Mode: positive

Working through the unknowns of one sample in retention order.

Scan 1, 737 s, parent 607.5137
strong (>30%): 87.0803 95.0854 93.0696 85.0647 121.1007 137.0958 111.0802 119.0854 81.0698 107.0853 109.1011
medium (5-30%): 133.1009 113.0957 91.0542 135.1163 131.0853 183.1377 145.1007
Formula candidates: C34H71O8+ 0.68. Top candidate: [M+H]+ of C34H70O8. If C34H71O8+: main product ions: 183.1377 C11H19O2+, 137.0958 C9H13O+, 135.1163 C10H15+, 131.0853 C10H11+, 119.0854 C9H11+, 113.0957 C7H13O+, 111.0802 C7H11O+, 109.1011 C8H13+, 107.0853 C8H11+, 95.0854 C7H11+, 93.0696 C7H9+, 91.0542 C7H7+, 87.0803 C5H11O+, 85.0647 C5H9O+, 81.0698 C6H9+.

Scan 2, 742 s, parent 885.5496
strong (>30%): 547.2325 [C33H31N4O4+] 607.2535 [C35H35N4O6+]
medium (5-30%): 606.2448 [C35H34N4O6+•] 885.5491 [precursor] 579.2589 [C34H35N4O5+] 519.2388 [C32H31N4O3+] 546.2209 475.2098 [C29H31O6+] 474.2028 473.1945 [C29H29O6+]
weak (<5%): 857.5551 [C54H73N4O5+] 545.2168 [C33H29N4O4+] 534.2206 548.2350 533.2147 605.2373 575.2269 447.2171
[M+H]+ of C55H72N4O6; a weak lead is Pheophytin-b, C=Cc1c(C)c2cc3nc(c4c5[nH]c(cc6nc(cc1[nH]2)C(C=O)=C6CC)c(C)c5C(=O)C4C(=O)OC)C(CCC(=O)OCC=C(C)CCCC(C)CCCC(C)CCCC(C)C)C3C or something close to it.
Candidates for C55H72N4O6 [M+H]+, with the chance of each: Pheophytin-b, C=Cc1c(C)c2cc3nc(c4c5[nH]c(cc6nc(cc1[nH]2)C(C=O)=C6CC)c(C)c5C(=O)C4C(=O)OC)C(CCC(=O)OCC=C(C)CCCC(C)CCCC(C)CCCC(C)C)C3C 0.65 | none of these 0.35

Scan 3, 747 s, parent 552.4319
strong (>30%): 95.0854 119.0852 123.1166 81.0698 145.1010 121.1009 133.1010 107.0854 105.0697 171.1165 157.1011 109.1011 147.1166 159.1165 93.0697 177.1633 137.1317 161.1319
Small ions: 171.1165 C13H15+, 161.1319 C12H17+, 157.1011 C12H13+, 137.1317 C10H17+, 123.1166 C9H15+, 119.0852 C9H11+, 109.1011 C8H13+, 107.0854 C8H11+, 105.0697 C8H9+, 95.0854 C7H11+, 93.0697 C7H9+, 81.0698 C6H9+.

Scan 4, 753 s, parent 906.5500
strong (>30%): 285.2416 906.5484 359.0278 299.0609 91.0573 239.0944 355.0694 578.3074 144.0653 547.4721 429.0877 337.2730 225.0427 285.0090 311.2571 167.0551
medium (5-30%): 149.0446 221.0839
Reads as siloxane background ion.

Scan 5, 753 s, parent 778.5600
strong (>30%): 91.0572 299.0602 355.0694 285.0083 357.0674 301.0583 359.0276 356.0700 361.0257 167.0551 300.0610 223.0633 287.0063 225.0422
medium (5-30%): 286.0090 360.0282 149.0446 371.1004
Small ions: 149.0446 C5H9O5+.

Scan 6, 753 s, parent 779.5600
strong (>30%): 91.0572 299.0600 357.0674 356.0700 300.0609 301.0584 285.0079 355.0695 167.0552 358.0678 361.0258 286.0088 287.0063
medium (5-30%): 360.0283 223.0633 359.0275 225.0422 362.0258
Not annotated.

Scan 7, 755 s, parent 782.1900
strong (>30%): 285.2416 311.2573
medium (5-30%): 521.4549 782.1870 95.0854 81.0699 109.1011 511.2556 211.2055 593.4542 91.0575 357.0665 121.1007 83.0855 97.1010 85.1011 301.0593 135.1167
Small ions: 135.1167 C10H15+, 109.1011 C8H13+, 97.1010 C7H13+, 95.0854 C7H11+, 85.1011 C6H13+, 83.0855 C6H11+, 81.0699 C6H9+.

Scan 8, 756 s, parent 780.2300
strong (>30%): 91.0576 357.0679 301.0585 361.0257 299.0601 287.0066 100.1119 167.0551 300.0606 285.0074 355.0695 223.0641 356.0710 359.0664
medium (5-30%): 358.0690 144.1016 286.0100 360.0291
Small ions: 144.1016 C7H14NO2+, 100.1119 C6H14N+.

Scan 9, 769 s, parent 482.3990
strong (>30%): 482.3996 [precursor] 81.0699 [C6H9+] 95.0854 [C7H11+]
medium (5-30%): 227.2002 [C14H27O2+] 107.0855 [C8H11+] 93.0700 [C7H9+] 109.1012 [C8H13+] 138.0909 [C8H12NO+] 121.1007 123.1166 [C9H15+] 464.4492 149.1325 [C11H17+] 79.0543 [C6H7+] 133.1009 119.0856 [C9H11+] 108.0808 [C7H10N+] 124.0757 [C7H10NO+] 464.3875 [C32H50NO+]
Best ion formula, uncertain: C32H52NO2+. A better scan would help confirm this.

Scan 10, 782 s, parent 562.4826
strong (>30%): 81.0699 [C6H9+] 252.2317 [C16H30NO+] 95.0854 [C7H11+] 257.2258 [C19H29+] 274.2521 [C19H32N+] 526.4609 [C35H60NO2+]
medium (5-30%): 109.1010 [C8H13+] 145.1010 105.0698 [C8H9+] 131.0852 [C10H11+] 159.1166 119.0853 [C9H11+] 133.1009 275.2361 [C19H31O+] 93.0698 [C7H9+] 83.0855 [C6H11+] 147.1166 123.1166 [C9H15+]
Tentatively the lipid Cer 35:4;O3 (C35H63NO4, [M+H]+).

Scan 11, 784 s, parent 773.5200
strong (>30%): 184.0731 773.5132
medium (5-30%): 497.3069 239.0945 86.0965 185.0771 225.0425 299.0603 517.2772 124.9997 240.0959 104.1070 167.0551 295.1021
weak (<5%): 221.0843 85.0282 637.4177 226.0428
Small ions: 104.1070 C5H14NO+, 86.0965 C5H12N+.

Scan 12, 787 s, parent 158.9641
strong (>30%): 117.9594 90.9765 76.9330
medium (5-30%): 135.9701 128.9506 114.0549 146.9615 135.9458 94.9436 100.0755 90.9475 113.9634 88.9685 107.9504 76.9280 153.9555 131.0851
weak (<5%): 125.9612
Reads as inorganic or metal-containing ion.

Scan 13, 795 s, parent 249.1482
strong (>30%): 249.1469 [precursor] 231.1374 [C15H19O2+] 84.9597 203.1426 [C14H19O+] 143.9965 185.1327 [C14H17+]
medium (5-30%): 231.1008 119.0854 [C9H11+] 125.9861 189.1272 [C13H17O+] 161.0957 [C11H13O+] 133.1006 145.1009 171.1168 [C13H15+] 175.1117 [C12H15O+] 147.1167 157.1008 [C12H13+] 131.0855 [C10H11+]
C15H21O3+; most likely C15H20O3 as [M+H]+. No structure assigned. Likely class: Prenol lipids.

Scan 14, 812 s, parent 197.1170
strong (>30%): 179.1063 [C11H15O2+] 197.1163 [precursor] 107.0854 [C8H11+] 133.1009 137.0957 [C9H13O+] 135.1165 [C10H15+] 151.1114 [C10H15O+]
medium (5-30%): 137.0595 [C8H9O2+] 161.0958 [C11H13O+] 109.1010 [C8H13+] 151.0750 [C9H11O2+] 93.0698 [C7H9+] 95.0853 [C7H11+] 119.0853 [C9H11+] 123.0803 [C8H11O+] 109.0647 [C7H9O+] 81.0698 [C6H9+] 105.0696 [C8H9+]
[M+H]+ of C11H16O3; probably Loliolide, CC1(C)CC(O)CC2(C)OC(=O)C=C12 or a near isomer. Likely class: Benzofurans.
Candidates for C11H16O3 [M+H]+, with the chance of each: Loliolide, CC1(C)CC(O)CC2(C)OC(=O)C=C12 0.41 | none of these 0.59

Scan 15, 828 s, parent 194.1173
strong (>30%): 194.1171 [precursor] 135.0438 [C8H7O2+]
medium (5-30%): 170.9721 141.9700
weak (<5%): 176.0683 176.1065 [C11H14NO+] 149.0593 [C9H9O2+] 170.9572 82.9332 107.0490 [C7H7O+] 152.0702 [C8H10NO2+] 148.0751 [C9H10NO+] 103.0389 130.0170 166.0858 166.1222 152.1066 147.9565
The ion is C11H16NO2+. A better scan would help confirm this.

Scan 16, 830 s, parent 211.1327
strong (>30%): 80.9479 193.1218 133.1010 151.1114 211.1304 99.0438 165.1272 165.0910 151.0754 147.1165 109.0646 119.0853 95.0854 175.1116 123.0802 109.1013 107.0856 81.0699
Mass differences fit H2O to 193.1218, CH2O2 to 165.1272, C2H6O to 165.0910, C2H4O2 to 151.1114. Small ions: 165.1272 C11H17O+, 165.0910 C10H13O2+, 151.1114 C10H15O+, 151.0754 C9H11O2+, 123.0802 C8H11O+, 119.0853 C9H11+, 109.1013 C8H13+, 109.0646 C7H9O+, 107.0856 C8H11+, 99.0438 C5H7O2+, 95.0854 C7H11+, 81.0699 C6H9+.

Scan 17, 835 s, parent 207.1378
strong (>30%): 207.1371 [precursor] 189.0905 147.1167 189.0540 161.0961 [C11H13O+] 189.1270 [C13H17O+] 161.1321 [C12H17+] 119.0853 [C9H11+] 149.0960 [C10H13O+] 123.0801 [C8H11O+] 105.0697 [C8H9+] 89.0596 133.1009 95.0855 [C7H11+] 107.0853 [C8H11+] 147.0804 [C10H11O+] 165.1270 [C11H17O+]
medium (5-30%): 125.0959 [C8H13O+]
The ion is C13H19O2+.

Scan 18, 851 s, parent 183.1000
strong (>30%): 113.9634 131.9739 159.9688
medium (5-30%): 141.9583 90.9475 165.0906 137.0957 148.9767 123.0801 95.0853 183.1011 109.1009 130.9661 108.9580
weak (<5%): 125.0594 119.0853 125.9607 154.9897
Small ions: 165.0906 C10H13O2+, 137.0957 C9H13O+, 123.0801 C8H11O+, 109.1009 C8H13+, 95.0853 C7H11+.

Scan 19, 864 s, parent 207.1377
strong (>30%): 207.1371 [precursor] 189.0542 189.0903 161.0957 [C11H13O+] 189.1270 [C13H17O+] 147.0802 [C10H11O+] 119.0852 [C9H11+] 133.1006 147.1165 89.0596 123.0802 [C8H11O+] 161.1321 [C12H17+] 95.0852 [C7H11+] 105.0695 [C8H9+] 149.0957 [C10H13O+] 165.1268 [C11H17O+] 107.0853 [C8H11+]
medium (5-30%): 151.0755 [C9H11O2+]
The ion is C13H19O2+.

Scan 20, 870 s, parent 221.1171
strong (>30%): 90.9765 221.1159 [precursor]
medium (5-30%): 161.0958 [C11H13O+] 203.1061 [C13H15O2+] 175.1112 [C12H15O+] 203.0699 179.1059 [C11H15O2+] 161.1323 165.0542 [C9H9O3+] 119.0853 [C9H11+] 175.0751 [C11H11O2+] 107.0854 [C8H11+] 147.1161 137.0595 [C8H9O2+] 133.1009 105.0697 [C8H9+] 203.1429 203.1790
The ion is C13H17O3+.

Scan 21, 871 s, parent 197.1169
strong (>30%): 179.1062 [C11H15O2+] 197.1162 [precursor] 107.0853 [C8H11+] 133.1009 137.0957 [C9H13O+] 151.1113 [C10H15O+] 161.0958 [C11H13O+]
medium (5-30%): 135.1164 [C10H15+] 109.1010 [C8H13+] 137.0597 [C8H9O2+] 151.0752 [C9H11O2+] 95.0853 [C7H11+] 119.0853 [C9H11+] 93.0697 [C7H9+] 81.0699 [C6H9+] 123.0801 [C8H11O+] 109.0645 [C7H9O+] 95.0490 [C6H7O+]
[M+H]+ of C11H16O3; probably Loliolide, CC1(C)CC(O)CC2(C)OC(=O)C=C12 or a near isomer. Likely class: Benzofurans.
Candidates for C11H16O3 [M+H]+, with the chance of each: Loliolide, CC1(C)CC(O)CC2(C)OC(=O)C=C12 0.41 | none of these 0.59
